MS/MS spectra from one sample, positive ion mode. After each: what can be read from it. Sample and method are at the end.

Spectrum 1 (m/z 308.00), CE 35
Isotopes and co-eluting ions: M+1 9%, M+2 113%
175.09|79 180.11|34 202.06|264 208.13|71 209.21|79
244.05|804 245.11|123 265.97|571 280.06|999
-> Likely inorganic or metal-containing ion. A better scan would help confirm this. Eluted at 370 s.

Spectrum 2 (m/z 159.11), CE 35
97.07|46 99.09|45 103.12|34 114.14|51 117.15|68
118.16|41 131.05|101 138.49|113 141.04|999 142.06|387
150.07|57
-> Tentative composition C7H15N2O2+. The call may need more than this one scan. Eluted at 494 s.

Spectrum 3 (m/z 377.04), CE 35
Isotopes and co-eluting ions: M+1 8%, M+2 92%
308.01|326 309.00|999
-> Likely inorganic or metal-containing ion. A better scan would help confirm this. Eluted at 587 s.

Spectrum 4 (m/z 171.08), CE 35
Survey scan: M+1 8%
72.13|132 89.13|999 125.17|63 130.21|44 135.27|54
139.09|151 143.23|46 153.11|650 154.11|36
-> Tentative composition C7H11N2O3+. The call may need more than this one scan. Eluted at 655 s.

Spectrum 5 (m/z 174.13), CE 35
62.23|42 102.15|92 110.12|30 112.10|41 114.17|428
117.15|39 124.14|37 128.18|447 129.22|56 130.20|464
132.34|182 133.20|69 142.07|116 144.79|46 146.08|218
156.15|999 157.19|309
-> Tentative composition C8H17N2O2+. The selected precursor is its M+1 isotope peak. Eluted at 729 s.

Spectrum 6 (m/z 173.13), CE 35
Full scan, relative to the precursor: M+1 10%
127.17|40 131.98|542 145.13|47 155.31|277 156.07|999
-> Tentative composition C8H17N2O2+. This ion alone may not settle the call. Eluted at 766 s.

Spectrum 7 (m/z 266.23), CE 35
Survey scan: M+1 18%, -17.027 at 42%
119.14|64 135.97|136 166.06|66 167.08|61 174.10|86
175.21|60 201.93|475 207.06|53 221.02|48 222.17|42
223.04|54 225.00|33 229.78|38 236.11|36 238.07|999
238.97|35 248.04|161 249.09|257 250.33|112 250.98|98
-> Tentative composition C13H32NO4+. The call may need more than this one scan. Eluted at 920 s.

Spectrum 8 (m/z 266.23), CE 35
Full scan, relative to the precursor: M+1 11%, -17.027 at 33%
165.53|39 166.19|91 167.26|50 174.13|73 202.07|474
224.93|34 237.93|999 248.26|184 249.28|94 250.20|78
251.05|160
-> Tentative composition C13H32NO4+. The call may need more than this one scan. Eluted at 951 s.

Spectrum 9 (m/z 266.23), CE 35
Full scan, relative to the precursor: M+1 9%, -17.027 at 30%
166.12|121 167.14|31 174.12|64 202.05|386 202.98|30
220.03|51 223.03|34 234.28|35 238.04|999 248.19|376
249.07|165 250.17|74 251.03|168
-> Tentative composition C13H32NO4+. The call may need more than this one scan. Eluted at 1012 s.

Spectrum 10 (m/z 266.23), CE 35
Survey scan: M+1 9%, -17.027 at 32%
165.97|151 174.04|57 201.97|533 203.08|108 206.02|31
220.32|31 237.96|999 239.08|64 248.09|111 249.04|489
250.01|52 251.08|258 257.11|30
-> Tentative composition C13H32NO4+. The call may need more than this one scan. Eluted at 1084 s.

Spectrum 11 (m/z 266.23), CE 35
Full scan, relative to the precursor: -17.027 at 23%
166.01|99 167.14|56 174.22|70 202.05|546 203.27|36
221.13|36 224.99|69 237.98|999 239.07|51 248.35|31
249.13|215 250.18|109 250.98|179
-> Tentative composition C13H32NO4+. The call may need more than this one scan. Eluted at 1146 s.

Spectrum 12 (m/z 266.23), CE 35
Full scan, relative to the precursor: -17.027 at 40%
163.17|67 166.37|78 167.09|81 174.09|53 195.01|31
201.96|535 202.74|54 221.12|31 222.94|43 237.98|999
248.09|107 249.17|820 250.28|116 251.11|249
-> Tentative composition C13H32NO4+. The call may need more than this one scan. Eluted at 1196 s.

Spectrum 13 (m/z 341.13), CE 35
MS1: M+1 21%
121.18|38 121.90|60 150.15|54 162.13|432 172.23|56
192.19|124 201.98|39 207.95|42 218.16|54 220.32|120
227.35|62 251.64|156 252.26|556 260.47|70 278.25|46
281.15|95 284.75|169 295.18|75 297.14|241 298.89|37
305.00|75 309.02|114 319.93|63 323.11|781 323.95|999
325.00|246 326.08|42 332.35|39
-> Tentative composition C15H21N2O7+. The call may need more than this one scan. Eluted at 1225 s.

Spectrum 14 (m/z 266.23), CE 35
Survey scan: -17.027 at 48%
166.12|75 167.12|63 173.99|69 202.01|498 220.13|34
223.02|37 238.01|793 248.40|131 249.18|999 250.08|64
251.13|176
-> Tentative composition C13H32NO4+. The call may need more than this one scan. Eluted at 1225 s.

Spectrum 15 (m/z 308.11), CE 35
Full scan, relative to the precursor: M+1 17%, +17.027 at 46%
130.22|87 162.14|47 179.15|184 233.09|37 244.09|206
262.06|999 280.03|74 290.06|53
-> Tentative composition C15H18NO6+. The call may need more than this one scan. Eluted at 1260 s.

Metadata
Organism listed for the study: Brassica oleracea var. capitata
Acquired on: LTQ-FT (Thermo Fisher Scientific)
Run details: organism: Brassica oleracea var. capitata; tissue: leaf; cultivar: Satsukiou
Dataset: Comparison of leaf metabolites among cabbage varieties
